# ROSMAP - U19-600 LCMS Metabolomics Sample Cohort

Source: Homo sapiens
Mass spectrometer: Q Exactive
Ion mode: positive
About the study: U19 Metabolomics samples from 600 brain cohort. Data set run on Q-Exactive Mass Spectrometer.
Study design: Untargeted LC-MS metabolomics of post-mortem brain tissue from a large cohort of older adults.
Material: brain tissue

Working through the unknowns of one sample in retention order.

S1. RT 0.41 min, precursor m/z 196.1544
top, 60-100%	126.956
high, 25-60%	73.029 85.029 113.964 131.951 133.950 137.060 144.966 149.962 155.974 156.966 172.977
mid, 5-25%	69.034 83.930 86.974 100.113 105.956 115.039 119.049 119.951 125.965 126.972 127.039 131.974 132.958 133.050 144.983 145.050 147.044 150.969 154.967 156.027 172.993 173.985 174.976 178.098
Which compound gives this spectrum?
Unknown.

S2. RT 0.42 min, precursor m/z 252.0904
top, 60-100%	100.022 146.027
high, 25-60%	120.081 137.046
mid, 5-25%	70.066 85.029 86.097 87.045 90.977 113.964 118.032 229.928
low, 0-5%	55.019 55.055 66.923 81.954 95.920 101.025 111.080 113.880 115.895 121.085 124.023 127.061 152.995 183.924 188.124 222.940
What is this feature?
Formula candidates: C9H18NO5S+ 0.59. Top candidate: [M+H]+ of C9H17NO5S. Assuming C9H18NO5S+: assigned ions: 146.027 C5H8NO2S+, 120.081 C8H10N+, 118.032 C4H8NOS+, 113.964 C3NO2S+, 111.080 C7H11O+, 100.022 C4H6NS+, 87.045 C4H7O2+, 86.097 C5H12N+, 85.029 C4H5O2+, 70.066 C4H8N+, 55.055 C4H7+.

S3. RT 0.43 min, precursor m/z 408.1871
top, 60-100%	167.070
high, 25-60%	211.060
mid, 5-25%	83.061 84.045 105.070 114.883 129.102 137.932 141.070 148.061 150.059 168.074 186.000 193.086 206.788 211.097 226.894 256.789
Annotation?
Likely formula C17H26O10 ([M+NH4]+, ion C17H30NO10+). A better scan would help confirm this. Confidence 0.93.
Candidates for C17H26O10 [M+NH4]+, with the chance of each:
47% COc1cc(CC(O)CO)cc(OC)c1OC1OC(CO)C(O)C(O)C1O
9% Todatriol glucoside, COc1cc(CC(O)COC2OC(CO)C(O)C(O)C2O)cc(O)c1OC
6% COc1cc(CC(O)COC2OC(CO)C(O)C(O)C2O)cc(OC)c1O
38% not listed
Peak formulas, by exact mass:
105.070 = C8H9+
141.070 = C11H9+
167.070 = C9H11O3+
193.086 = C11H13O3+
211.060 = C10H11O5+
211.097 = C11H15O4+
